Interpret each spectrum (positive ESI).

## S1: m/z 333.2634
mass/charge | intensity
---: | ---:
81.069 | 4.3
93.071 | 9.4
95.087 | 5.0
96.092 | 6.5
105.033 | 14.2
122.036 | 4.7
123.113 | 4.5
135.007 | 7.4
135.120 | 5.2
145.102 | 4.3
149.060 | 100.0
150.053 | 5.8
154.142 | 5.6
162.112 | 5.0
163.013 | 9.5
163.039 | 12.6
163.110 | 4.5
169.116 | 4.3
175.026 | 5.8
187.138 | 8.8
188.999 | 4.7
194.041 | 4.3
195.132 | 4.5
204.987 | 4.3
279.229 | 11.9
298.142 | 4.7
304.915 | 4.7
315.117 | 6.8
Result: Tentative composition C18H37O5+. The call may need more than this one scan. It comes off at 326 s.

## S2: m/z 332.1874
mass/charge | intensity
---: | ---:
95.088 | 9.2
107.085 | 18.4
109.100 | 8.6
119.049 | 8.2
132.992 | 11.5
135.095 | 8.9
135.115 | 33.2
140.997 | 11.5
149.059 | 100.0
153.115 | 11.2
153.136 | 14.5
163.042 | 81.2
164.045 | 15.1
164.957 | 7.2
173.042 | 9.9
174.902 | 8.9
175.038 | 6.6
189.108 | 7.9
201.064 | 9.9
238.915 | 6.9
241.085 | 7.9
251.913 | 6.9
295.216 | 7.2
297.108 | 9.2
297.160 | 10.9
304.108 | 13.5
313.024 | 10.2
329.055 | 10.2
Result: Tentative composition C19H26NO4+. This scan alone may not settle the call. It comes off at 347 s.
Peak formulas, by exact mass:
109.100 C8H13+
119.049 C8H7O+
149.059 C9H9O2+

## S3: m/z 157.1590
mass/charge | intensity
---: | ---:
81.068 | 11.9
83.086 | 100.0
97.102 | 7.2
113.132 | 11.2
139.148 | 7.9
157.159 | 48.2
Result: Likely formula C10H20O ([M+H]+, ion C10H21O+). This scan alone may not settle the call. It comes off at 344 s.
Structure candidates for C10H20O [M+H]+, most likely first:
Menthol(-), CC1CCC(C(C)C)C(O)C1: 0.39
Carvomenthol, CC(C)C1CCC(C)C(O)C1: 0.09
p-Menthan-4-ol, CC1CCC(O)(C(C)C)CC1: 0.05
none of these: 0.47
Peak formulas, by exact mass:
83.086 C6H11+
97.102 C7H13+
139.148 C10H19+
157.159 C10H21O+ (precursor)

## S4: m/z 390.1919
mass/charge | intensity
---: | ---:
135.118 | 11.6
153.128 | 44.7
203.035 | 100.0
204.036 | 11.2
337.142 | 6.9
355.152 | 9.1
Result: Likely formula C21H24O6 ([M+NH4]+, ion C21H28NO6+). Likely class: Coumarins and derivatives. This scan alone may not settle the call. It comes off at 298 s.
Structure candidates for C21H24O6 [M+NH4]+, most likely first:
6',7'-Dihydroxybergamottin, CC(=CCOc1c2ccoc2cc2oc(=O)ccc12)CCC(O)C(C)(C)O: 0.38
CC(=CCOc1c2occc2cc2ccc(=O)oc12)CCC(O)C(C)(C)O: 0.06
CC(=CCOc1cc(=O)oc2cc3occc3cc12)CCC(O)C(C)(C)O: 0.04
CC(=CCOc1c2occc2cc2ccc(=O)oc12)CC(O)CC(C)(C)O: 0.04
none of these: 0.48
Peak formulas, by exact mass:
153.128 C10H17O+
203.035 C11H7O4+

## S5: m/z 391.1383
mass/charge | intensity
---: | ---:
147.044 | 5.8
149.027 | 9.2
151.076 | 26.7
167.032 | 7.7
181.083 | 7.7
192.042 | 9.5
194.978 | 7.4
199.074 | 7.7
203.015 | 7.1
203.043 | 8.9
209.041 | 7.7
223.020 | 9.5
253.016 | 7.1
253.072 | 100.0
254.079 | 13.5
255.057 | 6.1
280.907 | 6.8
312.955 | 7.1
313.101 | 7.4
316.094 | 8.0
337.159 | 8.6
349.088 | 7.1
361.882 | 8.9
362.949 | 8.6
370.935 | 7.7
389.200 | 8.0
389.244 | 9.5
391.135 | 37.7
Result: Tentative composition C20H23O8+. This scan alone may not settle the call. It comes off at 303 s.
Peak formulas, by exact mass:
147.044 C9H7O2+
151.076 C9H11O2+
253.072 C12H13O6+
254.079 C12H14O6+•
391.135 C20H23O8+ (precursor)

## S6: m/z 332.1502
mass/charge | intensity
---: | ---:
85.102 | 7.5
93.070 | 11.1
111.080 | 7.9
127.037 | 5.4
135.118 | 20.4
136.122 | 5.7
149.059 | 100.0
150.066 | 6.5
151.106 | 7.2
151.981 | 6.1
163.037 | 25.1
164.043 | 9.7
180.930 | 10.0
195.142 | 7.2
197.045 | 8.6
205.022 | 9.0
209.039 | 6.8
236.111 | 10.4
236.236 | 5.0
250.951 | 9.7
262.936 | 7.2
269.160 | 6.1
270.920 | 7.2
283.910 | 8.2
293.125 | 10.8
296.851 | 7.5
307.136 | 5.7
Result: Ion formula C18H22NO5+; adduct and structure open. This scan alone may not settle the call. It comes off at 302 s.
Peak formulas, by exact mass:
85.102 C6H13+
93.070 C7H9+
111.080 C7H11O+
149.059 C9H9O2+
197.045 C9H9O5+
293.125 C15H19NO5+•

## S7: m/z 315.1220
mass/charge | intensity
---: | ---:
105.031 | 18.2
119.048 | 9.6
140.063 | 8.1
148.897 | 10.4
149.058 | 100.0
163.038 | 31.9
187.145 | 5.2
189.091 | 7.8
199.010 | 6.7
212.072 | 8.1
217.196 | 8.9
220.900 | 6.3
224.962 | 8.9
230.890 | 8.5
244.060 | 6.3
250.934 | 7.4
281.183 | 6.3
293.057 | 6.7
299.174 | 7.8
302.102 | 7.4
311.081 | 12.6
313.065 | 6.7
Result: Tentative composition C18H19O5+. This scan alone may not settle the call. Some main peaks are unassigned, so the spectrum may be mixed. It comes off at 335 s.

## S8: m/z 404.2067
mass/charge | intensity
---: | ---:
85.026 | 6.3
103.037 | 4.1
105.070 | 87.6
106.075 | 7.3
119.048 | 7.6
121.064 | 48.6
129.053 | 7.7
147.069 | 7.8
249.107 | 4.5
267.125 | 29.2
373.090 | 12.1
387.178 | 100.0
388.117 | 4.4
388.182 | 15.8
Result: Tentative composition C22H30NO6+. This scan alone may not settle the call. It comes off at 323 s.
Peak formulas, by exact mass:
105.070 C8H9+
121.064 C8H9O+
267.125 C17H17NO2+•

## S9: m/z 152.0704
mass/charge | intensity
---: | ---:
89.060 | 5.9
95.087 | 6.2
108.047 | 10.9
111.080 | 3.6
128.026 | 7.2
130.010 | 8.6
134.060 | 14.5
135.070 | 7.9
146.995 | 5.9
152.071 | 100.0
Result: Ion formula C8H10NO2+; adduct and structure open. It comes off at 335 s.

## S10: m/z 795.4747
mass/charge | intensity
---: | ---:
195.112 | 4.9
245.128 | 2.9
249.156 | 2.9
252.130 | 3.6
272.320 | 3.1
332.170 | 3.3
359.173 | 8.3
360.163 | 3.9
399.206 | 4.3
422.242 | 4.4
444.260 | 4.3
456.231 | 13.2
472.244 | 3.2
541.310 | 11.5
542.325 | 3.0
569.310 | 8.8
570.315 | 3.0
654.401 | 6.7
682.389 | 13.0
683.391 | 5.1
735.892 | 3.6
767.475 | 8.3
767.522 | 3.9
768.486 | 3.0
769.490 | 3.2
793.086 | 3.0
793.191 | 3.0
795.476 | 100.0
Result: Likely CC(C)CC1N=C(O)C(CC(C)C)N=C(O)C(CC(C)C)N=C(O)CN=C(O)CN=C(O)C(Cc2ccccc2)N=C(O)C2CCCN2C(=O)C2CCCN2C1=O or a close isomer (C41H62N8O8, [M+H]+). It comes off at 348 s.
Structure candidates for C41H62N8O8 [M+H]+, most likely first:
CC(C)CC1N=C(O)C(CC(C)C)N=C(O)C(CC(C)C)N=C(O)CN=C(O)CN=C(O)C(Cc2ccccc2)N=C(O)C2CCCN2C(=O)C2CCCN2C1=O: 0.83
none of these: 0.17
Peak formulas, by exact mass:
195.112 C10H15N2O2+
249.156 C9H21N4O4+
252.130 C7H18N5O5+
332.170 C15H26NO7+
360.163 C12H22N7O6+
399.206 C26H27N2O2+
456.231 C30H32O4+•
472.244 C25H34N3O6+
795.476 C41H63N8O8+ (precursor)

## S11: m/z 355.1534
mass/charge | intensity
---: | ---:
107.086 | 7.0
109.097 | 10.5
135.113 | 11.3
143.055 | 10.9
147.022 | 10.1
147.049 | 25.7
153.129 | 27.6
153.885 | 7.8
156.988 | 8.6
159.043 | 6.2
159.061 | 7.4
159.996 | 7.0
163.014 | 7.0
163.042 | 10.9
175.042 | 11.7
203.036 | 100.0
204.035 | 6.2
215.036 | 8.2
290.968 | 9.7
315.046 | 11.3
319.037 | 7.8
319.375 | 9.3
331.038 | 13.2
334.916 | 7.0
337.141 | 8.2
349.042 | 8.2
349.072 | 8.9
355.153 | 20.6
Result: Ion formula C21H23O5+; adduct and structure open. Some main peaks are unassigned, so the spectrum may be mixed. It comes off at 299 s.

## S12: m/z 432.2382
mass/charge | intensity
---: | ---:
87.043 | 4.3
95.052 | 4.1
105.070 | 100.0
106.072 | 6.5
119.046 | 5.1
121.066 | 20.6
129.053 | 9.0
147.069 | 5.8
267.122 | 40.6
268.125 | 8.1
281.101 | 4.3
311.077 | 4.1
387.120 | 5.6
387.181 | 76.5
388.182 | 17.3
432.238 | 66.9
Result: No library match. Formula: undetermined. Precursor loses C2H7N to 387.181. Low-mass fragments fit 105.070 C8H9+. It comes off at 321 s.

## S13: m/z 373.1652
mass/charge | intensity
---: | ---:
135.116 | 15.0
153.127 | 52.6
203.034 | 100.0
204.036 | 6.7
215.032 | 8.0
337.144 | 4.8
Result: [M+H]+ of C21H24O6, probably 6',7'-Dihydroxybergamottin, CC(=CCOc1c2ccoc2cc2oc(=O)ccc12)CCC(O)C(C)(C)O. It comes off at 299 s.
Structure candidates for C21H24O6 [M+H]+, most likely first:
6',7'-Dihydroxybergamottin, CC(=CCOc1c2ccoc2cc2oc(=O)ccc12)CCC(O)C(C)(C)O: 0.70
CC(=CCOc1c2occc2cc2ccc(=O)oc12)CCC(O)C(C)(C)O: 0.03
CC(=CCOc1cc(=O)oc2cc3occc3cc12)CCC(O)C(C)(C)O: 0.03
none of these: 0.24
Peak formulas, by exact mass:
135.116 C10H15+
153.127 C10H17O+
203.034 C11H7O4+
337.144 C21H21O4+

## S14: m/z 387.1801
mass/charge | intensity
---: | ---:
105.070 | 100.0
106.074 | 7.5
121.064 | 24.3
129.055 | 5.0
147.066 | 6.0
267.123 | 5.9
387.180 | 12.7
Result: Tentatively Cc1ccc(C2OC3COC(c4ccc(C)cc4)OC3C(C(O)CO)O2)cc1 (C22H26O6, [M+H]+). It comes off at 321 s.
Structure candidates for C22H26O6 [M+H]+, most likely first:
Cc1ccc(C2OC3COC(c4ccc(C)cc4)OC3C(C(O)CO)O2)cc1: 0.51
Cc1ccc(C2OCC(C3OC(c4ccc(C)cc4)OC3C(O)CO)O2)cc1: 0.05
Cc1ccc(C2OCC(C(O)C(O)C3COC(c4ccc(C)cc4)O3)O2)cc1: 0.04
none of these: 0.40
Peak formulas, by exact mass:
105.070 C8H9+
121.064 C8H9O+
129.055 C6H9O3+
147.066 C6H11O4+
267.123 C14H19O5+
387.180 C22H27O6+ (precursor)

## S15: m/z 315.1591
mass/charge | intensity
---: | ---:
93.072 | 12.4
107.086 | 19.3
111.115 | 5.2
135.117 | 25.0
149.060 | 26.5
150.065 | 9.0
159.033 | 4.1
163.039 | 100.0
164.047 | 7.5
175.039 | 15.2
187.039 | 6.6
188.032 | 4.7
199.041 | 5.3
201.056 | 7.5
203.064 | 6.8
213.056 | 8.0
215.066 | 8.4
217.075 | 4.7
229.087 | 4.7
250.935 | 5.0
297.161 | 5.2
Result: Likely formula C19H22O4 ([M+H]+, ion C19H23O4+). It comes off at 345 s.
Structure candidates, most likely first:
CC(=CCOc1ccc2ccc(=O)oc2c1)CCC1OC1(C)C as [M+H]+: 0.12
Marmin, CC(=CCOc1ccc2ccc(=O)oc2c1)CCC(O)C(C)(C)O as [M+H-H2O]+: 0.12
C=C(C)C(O)CCC(C)=CCOc1ccc2ccc(=O)oc2c1 as [M+H]+: 0.06
7-(8-hydroxy-3,7-dimethylocta-2,6-dienoxy)chromen-2-one, CC(=CCCC(C)=CCOc1ccc2ccc(=O)oc2c1)CO as [M+H]+: 0.03
none of these: 0.67
Peak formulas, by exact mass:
107.086 C8H11+
135.117 C10H15+
149.060 C9H9O2+
163.039 C9H7O3+
175.039 C10H7O3+
187.039 C11H7O3+
229.087 C14H13O3+

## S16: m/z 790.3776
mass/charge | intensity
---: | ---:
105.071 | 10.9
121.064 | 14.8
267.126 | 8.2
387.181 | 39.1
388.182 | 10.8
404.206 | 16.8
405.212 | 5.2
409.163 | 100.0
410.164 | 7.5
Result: Tentative composition C44H56NO12+. Another ion of the same compound would help confirm this. It comes off at 322 s.

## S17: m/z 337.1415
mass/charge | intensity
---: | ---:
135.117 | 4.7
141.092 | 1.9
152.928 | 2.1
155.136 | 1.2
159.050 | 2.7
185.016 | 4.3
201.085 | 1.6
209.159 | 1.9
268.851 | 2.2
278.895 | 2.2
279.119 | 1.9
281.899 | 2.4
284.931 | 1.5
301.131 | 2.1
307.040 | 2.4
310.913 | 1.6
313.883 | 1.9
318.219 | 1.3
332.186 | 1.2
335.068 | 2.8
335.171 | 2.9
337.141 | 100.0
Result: Ion formula C19H22NaO4+; adduct and structure open. Another ion of the same compound would help confirm this. It comes off at 346 s.

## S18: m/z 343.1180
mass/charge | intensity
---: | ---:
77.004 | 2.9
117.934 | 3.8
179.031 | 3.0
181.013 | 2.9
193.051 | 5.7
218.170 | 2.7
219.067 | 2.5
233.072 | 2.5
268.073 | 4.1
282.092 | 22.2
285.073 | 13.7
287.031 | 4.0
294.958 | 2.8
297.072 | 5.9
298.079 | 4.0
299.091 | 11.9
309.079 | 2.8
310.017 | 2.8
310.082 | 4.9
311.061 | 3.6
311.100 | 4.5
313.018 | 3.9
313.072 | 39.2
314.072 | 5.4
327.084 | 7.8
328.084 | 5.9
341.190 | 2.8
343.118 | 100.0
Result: [M+H]+ of C19H18O6; a weak lead is Scutellarein tetramethyl ether, COc1ccc(-c2cc(=O)c3c(OC)c(OC)c(OC)cc3o2)cc1 or something close to it. It comes off at 318 s.

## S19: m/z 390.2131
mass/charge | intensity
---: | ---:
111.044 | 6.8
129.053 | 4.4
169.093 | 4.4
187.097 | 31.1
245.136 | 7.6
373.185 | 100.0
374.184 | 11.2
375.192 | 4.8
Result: Likely formula C18H28O8 ([M+NH4]+, ion C18H32NO8+). This scan alone may not settle the call. It comes off at 315 s.
Peak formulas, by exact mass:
111.044 C6H7O2+
187.097 C9H15O4+
373.185 C18H29O8+

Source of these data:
Sample origin: Citrus sinensis
Acquired on: maXis 4G
Preparation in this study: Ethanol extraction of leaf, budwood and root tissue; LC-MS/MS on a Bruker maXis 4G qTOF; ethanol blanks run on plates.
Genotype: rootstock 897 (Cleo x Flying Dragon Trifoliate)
Strain: Ruby Red scion
Disease rating: 4
Extract: ethanol
Health: Sick
Material: Budwood
Setting: orchard grove
Data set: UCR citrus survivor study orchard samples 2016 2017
